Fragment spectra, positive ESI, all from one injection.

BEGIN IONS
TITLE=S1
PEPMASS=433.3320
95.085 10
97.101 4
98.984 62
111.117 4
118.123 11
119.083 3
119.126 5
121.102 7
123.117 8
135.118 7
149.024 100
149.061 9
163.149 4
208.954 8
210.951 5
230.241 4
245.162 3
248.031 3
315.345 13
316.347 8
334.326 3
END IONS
Tentative composition C27H45O4+. (p = 0.58). Elutes at 47.2 min.
Peak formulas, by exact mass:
  m/z 163.149 C12H19+
  m/z 149.061 C9H9O2+
  m/z 149.024 C8H5O3+
  m/z 135.118 C10H15+
  m/z 123.117 C9H15+
  m/z 121.102 C9H13+
  m/z 111.117 C8H15+
  m/z 97.101 C7H13+
  m/z 95.085 C7H11+
Structure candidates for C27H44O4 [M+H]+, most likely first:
  2-O-decyl 1-O-nonyl benzene-1,2-dicarboxylate, CCCCCCCCCCOC(=O)c1ccccc1C(=O)OCCCCCCCCC, p=0.16
  something else, p=0.84

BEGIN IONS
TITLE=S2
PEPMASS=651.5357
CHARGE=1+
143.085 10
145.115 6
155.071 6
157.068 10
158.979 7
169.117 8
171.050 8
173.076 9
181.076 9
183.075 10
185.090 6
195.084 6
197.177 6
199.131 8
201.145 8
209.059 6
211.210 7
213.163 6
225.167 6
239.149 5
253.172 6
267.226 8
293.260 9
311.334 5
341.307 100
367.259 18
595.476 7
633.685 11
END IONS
Ion C43H71O4+, likely [M+H-H2O]+ of C43H72O5; structure open. Class: Glycerolipids. A better scan would help confirm this. (p = 0.88). Elutes at 48.2 min.
Peak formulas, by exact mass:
  m/z 341.307 C21H41O3+
  m/z 155.071 C8H11O3+
  m/z 143.085 C11H11+

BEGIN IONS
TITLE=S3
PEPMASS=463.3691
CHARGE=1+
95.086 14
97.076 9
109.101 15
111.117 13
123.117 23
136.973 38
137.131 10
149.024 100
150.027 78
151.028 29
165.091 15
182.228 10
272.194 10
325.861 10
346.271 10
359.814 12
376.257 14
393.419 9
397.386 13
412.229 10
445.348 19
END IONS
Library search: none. Formula: undetermined. Fragments with one fitting formula: 123.117 C9H15+, 111.117 C8H15+, 109.101 C8H13+, 97.076 C5H9N2+, 95.086 C7H11+. Elutes at 47.8 min.

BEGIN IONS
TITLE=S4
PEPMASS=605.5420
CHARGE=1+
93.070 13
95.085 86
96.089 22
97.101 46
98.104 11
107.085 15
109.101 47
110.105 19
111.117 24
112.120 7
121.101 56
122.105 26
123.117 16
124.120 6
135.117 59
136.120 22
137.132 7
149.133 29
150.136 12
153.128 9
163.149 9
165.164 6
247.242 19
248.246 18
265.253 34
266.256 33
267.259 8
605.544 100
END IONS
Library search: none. Formula: undetermined. Fragments with one fitting formula: 165.164 C12H21+, 163.149 C12H19+, 153.128 C10H17O+, 149.133 C11H17+, 137.132 C10H17+, 135.117 C10H15+, 123.117 C9H15+, 121.101 C9H13+, 111.117 C8H15+, 109.101 C8H13+, 107.085 C8H11+, 97.101 C7H13+, 95.085 C7H11+, 93.070 C7H9+. Elutes at 48.8 min.

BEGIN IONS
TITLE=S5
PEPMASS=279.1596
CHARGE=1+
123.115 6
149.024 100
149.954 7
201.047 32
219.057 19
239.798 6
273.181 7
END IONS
Ion C16H23O4+, likely [M+H]+ of C16H22O4; structure open. Class: Benzene and substituted derivatives. A better scan would help confirm this. (p = 0.91). Elutes at 46.9 min.
Peak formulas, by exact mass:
  m/z 149.024 C8H5O3+
Structure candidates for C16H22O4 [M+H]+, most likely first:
  Dibutyl phthalate, CCCCOC(=O)c1ccccc1C(=O)OCCCC, p=0.30
  Diisobutyl phthalate, CC(C)COC(=O)c1ccccc1C(=O)OCC(C)C, p=0.06
  Octyl hydrogen phthalate, CCCCCCCCOC(=O)c1ccccc1C(=O)O, p=0.04
  something else, p=0.60

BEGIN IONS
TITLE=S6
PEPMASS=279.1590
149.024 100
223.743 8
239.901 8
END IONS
Ion C16H23O4+, likely [M+H]+ of C16H22O4; structure open. (p = 0.78). Elutes at 45.8 min.
Peak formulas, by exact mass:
  m/z 149.024 C8H5O3+
Structure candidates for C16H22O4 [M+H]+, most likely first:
  Dibutyl phthalate, CCCCOC(=O)c1ccccc1C(=O)OCCCC, p=0.30
  Diisobutyl phthalate, CC(C)COC(=O)c1ccccc1C(=O)OCC(C)C, p=0.06
  Octyl hydrogen phthalate, CCCCCCCCOC(=O)c1ccccc1C(=O)O, p=0.06
  something else, p=0.58

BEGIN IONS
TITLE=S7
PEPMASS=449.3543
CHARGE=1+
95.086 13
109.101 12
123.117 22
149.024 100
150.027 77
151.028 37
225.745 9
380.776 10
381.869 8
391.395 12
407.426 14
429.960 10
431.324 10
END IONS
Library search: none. Formula: undetermined. Fragments with one fitting formula: 123.117 C9H15+, 109.101 C8H13+, 95.086 C7H11+. Elutes at 46.5 min.

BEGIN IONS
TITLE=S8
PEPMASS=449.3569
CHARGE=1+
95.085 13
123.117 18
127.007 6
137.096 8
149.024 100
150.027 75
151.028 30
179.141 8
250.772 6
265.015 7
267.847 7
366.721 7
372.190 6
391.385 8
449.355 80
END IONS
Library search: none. Formula: undetermined. Fragments with one fitting formula: 137.096 C9H13O+, 123.117 C9H15+, 95.085 C7H11+. Elutes at 47.7 min.

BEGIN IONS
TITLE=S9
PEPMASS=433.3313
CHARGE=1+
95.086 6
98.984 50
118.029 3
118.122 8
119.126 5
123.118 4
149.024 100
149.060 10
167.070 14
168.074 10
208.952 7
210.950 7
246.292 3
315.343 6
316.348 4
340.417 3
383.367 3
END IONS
Tentative composition C27H45O4+. (p = 0.58). Elutes at 45.9 min.
Peak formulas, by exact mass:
  m/z 167.070 C9H11O3+
  m/z 149.060 C9H9O2+
  m/z 149.024 C8H5O3+
  m/z 95.086 C7H11+
Structure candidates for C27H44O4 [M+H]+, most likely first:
  2-O-decyl 1-O-nonyl benzene-1,2-dicarboxylate, CCCCCCCCCCOC(=O)c1ccccc1C(=O)OCCCCCCCCC, p=0.16
  something else, p=0.84

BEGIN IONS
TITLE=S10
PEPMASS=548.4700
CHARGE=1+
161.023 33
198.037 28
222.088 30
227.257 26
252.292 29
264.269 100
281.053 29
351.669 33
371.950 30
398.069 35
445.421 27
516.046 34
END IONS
The ion is C34H62NO4+. A better scan would help confirm this. Much of the strong signal is not assigned to this ion. Elutes at 45.6 min.

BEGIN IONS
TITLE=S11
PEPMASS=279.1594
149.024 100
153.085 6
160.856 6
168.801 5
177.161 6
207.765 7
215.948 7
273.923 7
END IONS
Ion C16H23O4+, likely [M+H]+ of C16H22O4; structure open. (p = 0.89). Elutes at 47.9 min.
Peak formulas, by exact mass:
  m/z 149.024 C8H5O3+
Structure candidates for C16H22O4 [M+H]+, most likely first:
  Diisobutyl phthalate, CC(C)COC(=O)c1ccccc1C(=O)OCC(C)C, p=0.30
  Octyl hydrogen phthalate, CCCCCCCCOC(=O)c1ccccc1C(=O)O, p=0.06
  Dibutyl phthalate, CCCCOC(=O)c1ccccc1C(=O)OCCCC, p=0.06
  something else, p=0.58

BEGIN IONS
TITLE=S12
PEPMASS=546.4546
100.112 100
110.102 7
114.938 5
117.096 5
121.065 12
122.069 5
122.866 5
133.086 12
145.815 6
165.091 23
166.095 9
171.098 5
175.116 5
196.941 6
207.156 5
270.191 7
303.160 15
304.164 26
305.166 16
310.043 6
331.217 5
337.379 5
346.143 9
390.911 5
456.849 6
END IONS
Tentative composition C34H60NO4+. A better scan would help confirm this. (p = 0.73). Elutes at 45.7 min.
Peak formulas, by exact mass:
  m/z 165.091 C10H13O2+
  m/z 121.065 C8H9O+
  m/z 100.112 C6H14N+

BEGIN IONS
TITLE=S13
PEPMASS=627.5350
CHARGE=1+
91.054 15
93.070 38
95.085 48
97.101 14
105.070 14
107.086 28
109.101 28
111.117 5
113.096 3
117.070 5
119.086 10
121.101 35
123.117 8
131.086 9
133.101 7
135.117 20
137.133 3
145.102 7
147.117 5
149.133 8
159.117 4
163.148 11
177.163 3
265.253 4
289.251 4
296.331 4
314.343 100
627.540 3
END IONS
Tentative composition C41H71O4+. (p = 0.82). Elutes at 46.1 min.
Peak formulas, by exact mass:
  m/z 627.540 precursor
  m/z 163.148 C12H19+
  m/z 159.117 C12H15+
  m/z 149.133 C11H17+
  m/z 147.117 C11H15+
  m/z 145.102 C11H13+
  m/z 135.117 C10H15+
  m/z 133.101 C10H13+
  m/z 131.086 C10H11+
  m/z 123.117 C9H15+
  m/z 121.101 C9H13+
  m/z 119.086 C9H11+
  m/z 117.070 C9H9+
  m/z 111.117 C8H15+
  m/z 109.101 C8H13+
  m/z 107.086 C8H11+
  m/z 105.070 C8H9+
  m/z 97.101 C7H13+
  m/z 95.085 C7H11+
  m/z 93.070 C7H9+
  m/z 91.054 C7H7+

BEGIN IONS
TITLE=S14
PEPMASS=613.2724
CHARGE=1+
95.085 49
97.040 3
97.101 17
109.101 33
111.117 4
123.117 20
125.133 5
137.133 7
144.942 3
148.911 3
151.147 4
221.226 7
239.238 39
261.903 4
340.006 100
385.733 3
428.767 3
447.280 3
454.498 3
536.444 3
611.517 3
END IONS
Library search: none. Formula: undetermined. Fragments with one fitting formula: 137.133 C10H17+, 123.117 C9H15+, 109.101 C8H13+, 97.101 C7H13+, 95.085 C7H11+. Elutes at 47.4 min.

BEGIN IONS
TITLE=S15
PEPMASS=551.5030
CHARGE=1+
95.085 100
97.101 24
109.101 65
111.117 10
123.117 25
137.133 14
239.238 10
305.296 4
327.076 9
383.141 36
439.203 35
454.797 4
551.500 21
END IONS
The ion is C35H67O4+. Class: Glycerolipids. (p = 1.00). Elutes at 46.8 min.
Peak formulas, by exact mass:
  m/z 551.500 precursor
  m/z 239.238 C16H31O+
  m/z 137.133 C10H17+
  m/z 123.117 C9H15+
  m/z 111.117 C8H15+
  m/z 109.101 C8H13+
  m/z 97.101 C7H13+
  m/z 95.085 C7H11+

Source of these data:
Species: Homo sapiens
Acquired on: LTQ Orbitrap Velos
Sample metadata: time: 24 h; treatment: mock infection (no virus); method: lipidomics LC-MS/MS, positive mode, HSS T3, LTQ Orbitrap Velos; material: primary lung fibroblasts
Title: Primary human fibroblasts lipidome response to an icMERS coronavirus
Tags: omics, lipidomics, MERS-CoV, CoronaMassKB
